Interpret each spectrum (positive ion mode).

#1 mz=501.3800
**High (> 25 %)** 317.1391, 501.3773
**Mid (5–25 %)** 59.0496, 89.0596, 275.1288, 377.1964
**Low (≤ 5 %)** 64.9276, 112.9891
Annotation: Small ions: 89.0596 C4H9O2+, 59.0496 C3H7O+. Commonly read as 89.0596 (polyethylene glycol unit), though other structures fit. It comes off at 15.7 min.

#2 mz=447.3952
**High (> 25 %)** 374.3055 [C24H40NO2+ (loss of C4H11N)]
**Mid (5–25 %)** 276.1963 [C17H26NO2+ (loss of C11H25N)], 346.3129, 348.3259 [C23H42NO+ (loss of C5H9NO)], 375.3093, 447.3938 [C28H51N2O2+ (precursor)]
**Low (≤ 5 %)** 119.0854, 248.2005, 250.2161, 318.2426
Annotation: Best ion formula, uncertain: C28H51N2O2+. Estimated probability 0.70. It comes off at 15.9 min.

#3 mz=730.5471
**High (> 25 %)** 81.0704 [C6H9+], 105.0702 [C8H9+], 260.2367 [C18H30N+]
**Mid (5–25 %)** 57.0706 [C4H9+], 60.0451 [C2H6NO+], 82.0653 [C5H8N+], 117.0703 [C9H9+], 131.0857 [C10H11+], 243.2115 [C18H27+], 261.2194
Annotation: Best ion formula, uncertain: C40H76NO10+. This ion alone may not settle the call. Estimated probability 0.84. It comes off at 16.1 min.

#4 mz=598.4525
**High (> 25 %)** 71.0858 [C5H11+], 73.0287 [C3H5O2+], 85.1012 [C6H13+], 89.0598 [C4H9O2+], 133.0860 [C6H13O3+]
**Mid (5–25 %)** 57.0703 [C4H9+], 73.0649 [C4H9O+], 97.1009 [C7H13+], 177.1120 [C8H17O4+], 255.2310 [C16H31O2+]
Annotation: Best ion formula, uncertain: C30H64NO10+. Estimated probability 0.60. It comes off at 16.0 min.
Chance of each structure for C30H60O10 [M+NH4]+: 0.16 CCCCCCCCCCCCCC(=O)OCCOCCOCCOCCOCCOCCOCCOCCO; 0.03 CCCCCCCCCCCCOCCOCCOCCOCCOCCOCCOCCOCCOC(C)=O; 0.81 other

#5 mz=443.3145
**High (> 25 %)** 69.0703 [C5H9+], 83.0855 [C6H11+], 187.0753 [C12H11O2+], 283.1673, 407.2944 [C28H39O2+ (loss of 2 H2O)]
**Mid (5–25 %)** 57.0704 [C4H9+], 59.0497 [C3H7O+], 90.9765, 125.1333 [C9H17+], 281.1530
Annotation: Ion C28H43O4+, likely [M+H]+ of C28H42O4; structure open. Estimated probability 0.87. It comes off at 16.1 min.

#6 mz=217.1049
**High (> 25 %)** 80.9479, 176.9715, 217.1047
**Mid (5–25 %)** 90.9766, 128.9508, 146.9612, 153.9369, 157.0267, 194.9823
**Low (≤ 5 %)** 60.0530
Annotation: Reads as inorganic or metal-containing ion. Estimated probability 0.80. It comes off at 15.7 min.

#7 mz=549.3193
**High (> 25 %)** 357.1310 [C18H22NaO6+ (loss of C14H24)]
**Mid (5–25 %)** 421.2375 [C27H33O4+ (loss of C5H13NaO2)], 481.2551 [C27H38NaO6+ (loss of C5H8)], 549.3163 [C32H46NaO6+ (precursor)]
**Low (≤ 5 %)** 67.0403, 90.9764, 169.9276, 258.1476, 260.9736, 358.1354
Annotation: Best ion formula, uncertain: C32H46NaO6+. Estimated probability 0.73. It comes off at 16.1 min.

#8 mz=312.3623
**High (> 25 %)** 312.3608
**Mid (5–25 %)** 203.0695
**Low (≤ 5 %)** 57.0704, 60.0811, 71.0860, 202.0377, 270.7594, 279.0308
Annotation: Best ion formula, uncertain: C21H46N+. It comes off at 15.6 min.

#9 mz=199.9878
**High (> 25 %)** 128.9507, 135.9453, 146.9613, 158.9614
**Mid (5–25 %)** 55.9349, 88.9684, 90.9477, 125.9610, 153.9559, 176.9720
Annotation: Reads as inorganic or metal-containing ion. Estimated probability 0.80. It comes off at 15.8 min.

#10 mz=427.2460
**High (> 25 %)** 427.2462 [C24H36NaO5+ (precursor)]
**Mid (5–25 %)** 69.0701 [C5H9+], 167.1040 [C8H16NaO2+], 301.1426, 315.1217 [C16H20NaO5+ (loss of C8H16)]
**Low (≤ 5 %)** 66.0776, 194.9210, 250.7986
Annotation: Best ion formula, uncertain: C24H36NaO5+. Estimated probability 0.72. It comes off at 15.6 min.

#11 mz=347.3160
**High (> 25 %)** 57.0704 [C4H9+], 71.0859 [C5H11+], 89.0598, 151.0965 [C6H15O4+ (loss of C14H28)]
**Mid (5–25 %)** 80.9481, 85.1013 [C6H13+], 107.0700 [C4H11O3+], 133.0860
**Low (≤ 5 %)** 127.9083, 293.2287
Annotation: [M+H]+ of C20H42O4; probably 2-[2-(2-tetradecoxyethoxy)ethoxy]ethanol, CCCCCCCCCCCCCCOCCOCCOCCO or a near isomer. Class: Organooxygen compounds. Estimated probability 0.71. It comes off at 15.8 min.
Chance of each structure for C20H42O4 [M+H]+: 0.71 2-[2-(2-tetradecoxyethoxy)ethoxy]ethanol, CCCCCCCCCCCCCCOCCOCCOCCO; 0.29 other

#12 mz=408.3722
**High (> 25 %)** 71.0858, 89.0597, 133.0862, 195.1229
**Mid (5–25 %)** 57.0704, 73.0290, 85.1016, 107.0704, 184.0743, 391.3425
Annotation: Small ions: 133.0862 C6H13O3+, 107.0704 C4H11O3+, 89.0597 C4H9O2+, 85.1016 C6H13+, 73.0290 C3H5O2+, 71.0858 C5H11+, 57.0704 C4H9+. Commonly read as 133.0862 (polyethylene glycol unit), 89.0597 (polyethylene glycol unit), though other structures fit. It comes off at 15.8 min.

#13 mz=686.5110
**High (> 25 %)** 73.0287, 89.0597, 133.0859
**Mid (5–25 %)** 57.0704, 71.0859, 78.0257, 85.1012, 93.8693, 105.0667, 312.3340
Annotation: Small ions: 133.0859 C6H13O3+, 89.0597 C4H9O2+, 85.1012 C6H13+, 73.0287 C3H5O2+, 71.0859 C5H11+, 57.0704 C4H9+. Commonly read as 133.0859 (polyethylene glycol unit), 89.0597 (polyethylene glycol unit), though other structures fit. It comes off at 15.8 min.

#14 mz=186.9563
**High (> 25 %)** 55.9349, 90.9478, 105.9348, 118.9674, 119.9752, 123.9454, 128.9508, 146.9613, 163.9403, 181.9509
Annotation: Reads as inorganic or metal-containing ion. Estimated probability 0.80. It comes off at 15.8 min.

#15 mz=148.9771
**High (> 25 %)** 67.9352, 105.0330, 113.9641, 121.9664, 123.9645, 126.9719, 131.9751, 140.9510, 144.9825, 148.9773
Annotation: Reads as inorganic or metal-containing ion. Estimated probability 0.80. It comes off at 16.0 min.

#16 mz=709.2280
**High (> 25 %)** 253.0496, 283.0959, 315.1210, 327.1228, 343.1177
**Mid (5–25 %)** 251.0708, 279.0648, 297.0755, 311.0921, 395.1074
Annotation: Candidate ion formulas, none certain: C24H47NaO20P+ (93% of fragment height). It comes off at 15.9 min.

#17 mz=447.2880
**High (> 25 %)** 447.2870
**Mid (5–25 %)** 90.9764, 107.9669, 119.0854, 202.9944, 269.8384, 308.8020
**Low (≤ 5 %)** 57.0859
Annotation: Best ion formula, uncertain: C28H40NaO3+. This ion alone may not settle the call. It comes off at 15.7 min.

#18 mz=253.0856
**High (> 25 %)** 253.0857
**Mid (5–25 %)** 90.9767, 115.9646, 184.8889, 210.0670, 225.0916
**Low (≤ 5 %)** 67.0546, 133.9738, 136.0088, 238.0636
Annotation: Losses from the precursor: CO to 225.0916. Small ions: 67.0546 C5H7+. It comes off at 15.8 min.

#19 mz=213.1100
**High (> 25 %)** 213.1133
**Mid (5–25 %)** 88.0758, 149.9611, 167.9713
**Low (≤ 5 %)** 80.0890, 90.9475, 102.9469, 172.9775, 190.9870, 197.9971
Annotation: Reads as inorganic or metal-containing ion. Estimated probability 0.80. It comes off at 16.0 min.

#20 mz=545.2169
**High (> 25 %)** 273.1117 [C16H17O4+]
**Mid (5–25 %)** 274.1169, 297.1109 [C18H17O4+], 339.1612
**Low (≤ 5 %)** 109.0648, 231.0659 [C13H11O4+], 298.1168, 340.1629, 415.3781, 545.2115 [C32H33O8+ (precursor)]
Annotation: Best ion formula, uncertain: C32H33O8+. Estimated probability 0.89. It comes off at 15.6 min.

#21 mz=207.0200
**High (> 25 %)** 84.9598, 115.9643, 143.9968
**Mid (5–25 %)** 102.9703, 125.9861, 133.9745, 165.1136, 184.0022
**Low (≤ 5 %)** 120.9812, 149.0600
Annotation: Reads as inorganic or metal-containing ion. Estimated probability 0.80. It comes off at 15.9 min.

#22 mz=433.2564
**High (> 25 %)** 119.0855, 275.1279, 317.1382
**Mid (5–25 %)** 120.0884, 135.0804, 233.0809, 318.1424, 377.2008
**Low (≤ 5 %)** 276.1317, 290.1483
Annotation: Small ions: 135.0804 C9H11O+, 119.0855 C9H11+. It comes off at 15.9 min.

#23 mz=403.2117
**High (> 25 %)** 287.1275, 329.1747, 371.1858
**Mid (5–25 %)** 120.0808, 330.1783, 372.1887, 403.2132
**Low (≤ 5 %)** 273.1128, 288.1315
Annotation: Losses from the precursor: CH4O to 371.1858. Small ions: 120.0808 C8H10N+. Commonly read as 120.0808 (phenylalanine immonium), though other structures fit. It comes off at 15.9 min.

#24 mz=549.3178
**High (> 25 %)** 357.1309 [C18H22NaO6+ (loss of C14H24)], 421.2342 [C25H34NaO4+ (loss of C7H12O2)], 481.2575, 549.3180 [C32H46NaO6+ (precursor)]
**Mid (5–25 %)** 59.0494 [C3H7O+], 89.0597, 261.2718, 325.1396 [C18H22NaO4+], 358.1352, 480.2437
Annotation: Tentatively C=C(C)C(CC=C(C)C)CC1(CC=C(C)C)C(=O)C2=C(OC(C)C(C)C2=O)C(C(CCC)CC(=O)O)=C1O or a related isomer (C32H46O6, [M+Na]+). Estimated probability 0.52. It comes off at 15.7 min.
Chance of each structure for C32H46O6 [M+Na]+: 0.14 C=C(C)C(CC=C(C)C)CC1(CC=C(C)C)C(=O)C2=C(OC(C)C(C)C2=O)C(C(CCC)CC(=O)O)=C1O; 0.14 C=C(C)CCC1(CC2CC(C(=C)C)C2(C)C)C(=O)C2=C(OC(C)C(C)C2=O)C(C(CCC)CC(=O)O)=C1O; 0.07 C=C(C)C1C(CC2(CC=C(C)C)C(=O)C(C(CCC)CC(=O)O)=C3OC(C)(C)CC(=O)C3=C2O)CC1(C)C; 0.06 C=C(C)CCC(CC1(CC=C(C)C)C(=O)C(C(CCC)CC(=O)O)=C(O)C2=C1OC(C)C(C)C2=O)C(=C)C; 0.59 other

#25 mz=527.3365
**High (> 25 %)** 69.0702 [C5H9+], 233.0808 [C13H13O4+], 275.1274 [C16H19O4+], 317.1382 [C18H21O5+], 335.1485 [C18H23O6+ (loss of C14H24)], 357.2061 [C22H29O4+ (loss of C10H18O2)], 399.2531 [C25H35O4+ (loss of C7H12O2)], 441.2635 [C27H37O5+ (loss of C5H10O)]
**Mid (5–25 %)** 318.1417, 400.2557
Annotation: Tentatively C=C(C)C(CC=C(C)C)CC1(CC=C(C)C)C(=O)C2=C(OC(C)C(C)C2=O)C(C(CCC)CC(=O)O)=C1O or a related isomer (C32H46O6, [M+H]+). Estimated probability 0.51. It comes off at 15.8 min.
Chance of each structure for C32H46O6 [M+H]+: 0.37 C=C(C)C(CC=C(C)C)CC1(CC=C(C)C)C(=O)C2=C(OC(C)C(C)C2=O)C(C(CCC)CC(=O)O)=C1O; 0.14 C=C(C)C1CC(CC2(CC=C(C)C)C(=O)C3=C(OC(C)C(C)C3=O)C(C(CCC)CC(=O)O)=C2O)C1(C)C; 0.06 C=C(C)CCC(CC1(CC=C(C)C)C(=O)C(C(CCC)CC(=O)O)=C(O)C2=C1OC(C)C(C)C2=O)C(=C)C; 0.04 C=C(C)C1CC(CC2(CC=C(C)C)C(=O)C(C(CCC)CC(=O)O)=C(O)C3=C2OC(C)C(C)C3=O)C1(C)C; 0.39 other

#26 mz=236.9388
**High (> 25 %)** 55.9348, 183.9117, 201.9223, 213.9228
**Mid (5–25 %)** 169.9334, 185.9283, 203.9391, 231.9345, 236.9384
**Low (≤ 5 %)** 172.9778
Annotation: Reads as inorganic or metal-containing ion. Estimated probability 0.80. It comes off at 16.1 min.

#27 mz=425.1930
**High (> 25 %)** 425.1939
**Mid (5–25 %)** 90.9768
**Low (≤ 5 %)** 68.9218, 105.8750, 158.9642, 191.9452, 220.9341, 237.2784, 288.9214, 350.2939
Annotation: Composition C23H30NaO6+; not identified further. This ion alone may not settle the call. It comes off at 15.9 min.

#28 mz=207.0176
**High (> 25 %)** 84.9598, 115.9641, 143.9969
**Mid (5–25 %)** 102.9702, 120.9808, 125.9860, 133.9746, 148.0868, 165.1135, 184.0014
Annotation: Reads as inorganic or metal-containing ion. Estimated probability 0.80. It comes off at 16.1 min.

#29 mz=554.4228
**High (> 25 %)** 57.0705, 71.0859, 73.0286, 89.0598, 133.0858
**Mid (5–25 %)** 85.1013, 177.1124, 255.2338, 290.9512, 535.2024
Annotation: Small ions: 133.0858 C6H13O3+, 89.0598 C4H9O2+, 85.1013 C6H13+, 73.0286 C3H5O2+, 71.0859 C5H11+, 57.0705 C4H9+. Commonly read as 133.0858 (polyethylene glycol unit), 89.0598 (polyethylene glycol unit), though other structures fit. It comes off at 16.1 min.

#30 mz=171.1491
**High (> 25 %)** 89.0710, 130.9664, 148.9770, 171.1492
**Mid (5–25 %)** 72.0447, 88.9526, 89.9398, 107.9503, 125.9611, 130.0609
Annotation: Best ion formula, uncertain: C9H19N2O+. Some main peaks are unassigned, so the spectrum may be mixed. It comes off at 15.9 min.

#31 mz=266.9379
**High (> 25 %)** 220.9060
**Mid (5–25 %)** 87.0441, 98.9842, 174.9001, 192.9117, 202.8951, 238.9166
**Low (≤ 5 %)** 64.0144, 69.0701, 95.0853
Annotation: Reads as inorganic or metal-containing ion. Estimated probability 0.80. It comes off at 15.9 min.

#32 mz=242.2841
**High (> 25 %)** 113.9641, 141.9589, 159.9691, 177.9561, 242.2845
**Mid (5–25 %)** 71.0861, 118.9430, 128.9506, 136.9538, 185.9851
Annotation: Best ion formula, uncertain: C16H36N+. Some main peaks are unassigned, so the spectrum may be mixed. It comes off at 15.7 min.

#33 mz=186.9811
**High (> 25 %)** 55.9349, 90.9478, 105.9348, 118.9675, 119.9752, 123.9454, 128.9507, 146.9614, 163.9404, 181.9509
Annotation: Reads as inorganic or metal-containing ion. Estimated probability 0.80. It comes off at 15.6 min.

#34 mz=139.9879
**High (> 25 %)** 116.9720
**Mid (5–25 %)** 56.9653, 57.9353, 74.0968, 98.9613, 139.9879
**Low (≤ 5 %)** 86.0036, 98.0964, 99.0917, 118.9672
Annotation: Likely nickel adduct ion: NiC4H6N2+. Estimated probability 0.60. It comes off at 15.9 min.

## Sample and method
Mass spectrometer: Q-Exactive plus
Dose: concentration level 1
Material: NIH standard mixture
Run type: standard
Method: MS1 resolution 17K, TOP8
Dataset: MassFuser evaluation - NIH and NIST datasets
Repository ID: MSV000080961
